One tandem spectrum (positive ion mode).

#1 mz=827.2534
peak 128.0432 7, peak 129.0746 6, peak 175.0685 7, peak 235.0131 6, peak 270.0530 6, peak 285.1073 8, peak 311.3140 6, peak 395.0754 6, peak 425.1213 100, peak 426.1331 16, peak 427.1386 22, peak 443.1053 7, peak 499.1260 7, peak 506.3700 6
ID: Tentatively Nobiletin, COc1ccc(-c2cc(=O)c3c(OC)c(OC)c(OC)c(OC)c3o2)cc1OC or a related isomer (C21H22O8, [2M+Na]+). Likely class: Flavonoids. This ion alone may not settle the call. Confidence 0.56. RT 5.1 min.
Fragment ions: m/z 285.1073 C15H18NaO4+

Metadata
Source: Citrus sinensis
MS platform: maXis 4G
Sample metadata: material: leaf; extract: ethanol (100%)
Data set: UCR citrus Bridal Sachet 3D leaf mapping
